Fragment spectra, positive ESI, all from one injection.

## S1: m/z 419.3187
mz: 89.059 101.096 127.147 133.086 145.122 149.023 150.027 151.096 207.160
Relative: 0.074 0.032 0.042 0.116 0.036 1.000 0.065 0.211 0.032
ann: - - [C9H19+] - - [C8H5O3+] - [C6H15O4+] -
ID: [M+H]+ of C26H42O4; a weak lead is Diisononyl phthalate, CC(C)CCCCCCOC(=O)c1ccccc1C(=O)OCCCCCCC(C)C or something close to it. Class: Benzene and substituted derivatives. RT = 1632 s.
Ranked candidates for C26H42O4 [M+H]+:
  0.61 Diisononyl phthalate, CC(C)CCCCCCOC(=O)c1ccccc1C(=O)OCCCCCCC(C)C
  0.04 bis(2,6-dimethylheptan-2-yl) benzene-1,2-dicarboxylate, CC(C)CCCC(C)(C)OC(=O)c1ccccc1C(=O)OC(C)(C)CCCC(C)C
  0.35 none of these

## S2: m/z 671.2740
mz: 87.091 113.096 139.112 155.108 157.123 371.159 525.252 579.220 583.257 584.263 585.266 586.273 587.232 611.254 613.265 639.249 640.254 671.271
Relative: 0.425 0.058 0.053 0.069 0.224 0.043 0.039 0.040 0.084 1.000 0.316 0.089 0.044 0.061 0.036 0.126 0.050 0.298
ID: Low-mass fragments fit 157.123 C9H17O2+, 87.091 C4H11N2+. RT = 1558 s

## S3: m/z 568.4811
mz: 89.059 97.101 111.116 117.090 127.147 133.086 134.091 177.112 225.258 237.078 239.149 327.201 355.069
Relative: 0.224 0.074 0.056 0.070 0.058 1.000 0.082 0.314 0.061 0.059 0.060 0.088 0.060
ann: - [C7H13+] [C8H15+] [C6H13O2+] [C9H19+] - - - [C16H33+] - [C10H23O6+] [C14H31O8+] -
ID: [M+NH4]+ of C30H62O8; a weak lead is CCCCCCCCCCCCCCCCOCCOCCOCCOCCOCCOCCOCCO or something close to it. Class: Organooxygen compounds. RT = 1589 s.
Ranked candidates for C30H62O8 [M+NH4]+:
  0.61 CCCCCCCCCCCCCCCCOCCOCCOCCOCCOCCOCCOCCO
  0.39 none of these

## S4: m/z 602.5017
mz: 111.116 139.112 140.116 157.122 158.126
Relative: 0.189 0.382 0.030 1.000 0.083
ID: Ranked ion formulas (unconfirmed): C34H68NO7+ 0.74. Under C34H68NO7+: main product ions: 157.122 C9H17O2+, 139.112 C9H15O+, 111.116 C8H15+. RT = 1559 s

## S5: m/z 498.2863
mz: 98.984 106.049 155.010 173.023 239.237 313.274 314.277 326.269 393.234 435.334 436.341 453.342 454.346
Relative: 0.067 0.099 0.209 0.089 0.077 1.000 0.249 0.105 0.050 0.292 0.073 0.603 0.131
ann: [H4O4P+] [C3H8NO3+] [C3H8O5P+] - [C16H31O+] [C19H37O3+] - [C19H36NO3+] - - - - -
ID: Probably LPS 16:0, C22H44NO9P, as [M+H]+. RT = 1997 s

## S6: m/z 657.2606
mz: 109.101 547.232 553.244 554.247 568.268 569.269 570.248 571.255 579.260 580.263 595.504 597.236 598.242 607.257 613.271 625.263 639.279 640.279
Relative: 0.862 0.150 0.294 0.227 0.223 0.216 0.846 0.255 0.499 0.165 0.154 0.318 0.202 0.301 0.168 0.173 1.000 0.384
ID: Neutral losses: C2H4O2 to 597.236, C3H2O3 to 571.255. Low-mass fragments fit 109.101 C8H13+. RT = 1526 s

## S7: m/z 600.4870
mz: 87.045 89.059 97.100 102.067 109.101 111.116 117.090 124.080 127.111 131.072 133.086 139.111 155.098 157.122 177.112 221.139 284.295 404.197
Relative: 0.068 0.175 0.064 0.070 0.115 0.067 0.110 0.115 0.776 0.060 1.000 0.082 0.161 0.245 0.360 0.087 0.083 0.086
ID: Ranked ion formulas (unconfirmed): C34H66NO7+ 0.67. Under C34H66NO7+: fragments: 284.295 C18H38NO+, 157.122 C9H17O2+, 139.111 C9H15O+, 127.111 C8H15O+, 117.090 C6H13O2+, 111.116 C8H15+, 109.101 C8H13+, 97.100 C7H13+, 87.045 C4H7O2+. RT = 1567 s

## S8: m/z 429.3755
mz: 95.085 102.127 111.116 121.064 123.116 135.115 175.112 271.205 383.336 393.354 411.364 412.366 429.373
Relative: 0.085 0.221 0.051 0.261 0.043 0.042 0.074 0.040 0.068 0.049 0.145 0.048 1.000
ann: [C7H11+] - [C8H15+] [C8H9O+] [C9H15+] [C10H15+] [C12H15O+] [C19H27O+] - - [C29H47O+ loss of H2O] - [precursor]
ID: Tentative composition C29H49O2+. RT = 1651 s

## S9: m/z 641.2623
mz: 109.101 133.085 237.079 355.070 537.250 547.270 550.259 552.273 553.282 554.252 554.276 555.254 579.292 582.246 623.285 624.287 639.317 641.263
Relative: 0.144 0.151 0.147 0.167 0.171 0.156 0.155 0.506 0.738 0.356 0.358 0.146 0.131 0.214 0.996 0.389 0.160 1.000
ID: Low-mass fragments fit 109.101 C8H13+. RT = 1561 s

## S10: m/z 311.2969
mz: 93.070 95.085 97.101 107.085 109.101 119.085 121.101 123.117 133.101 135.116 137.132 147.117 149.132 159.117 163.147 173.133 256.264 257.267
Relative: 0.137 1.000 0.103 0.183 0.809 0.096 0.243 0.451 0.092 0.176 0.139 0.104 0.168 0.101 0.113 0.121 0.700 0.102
ann: [C7H9+] [C7H11+] [C7H13+] [C8H11+] [C8H13+] [C9H11+] [C9H13+] [C9H15+] [C10H13+] [C10H15+] [C10H17+] [C11H15+] [C11H17+] - [C12H19+] - - -
ID: Tentative composition C20H39O2+. RT = 1578 s

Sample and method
Source given for the study: freshwater phytoplankton environmental sample
Instrument: impact
Extract: 75% methanol in water
Setting: eutrophic fishpond
Material: plankton net biomass from pond surface water
Method: C18 reversed-phase, ESI positive, Bruker Impact HD QTOF
Data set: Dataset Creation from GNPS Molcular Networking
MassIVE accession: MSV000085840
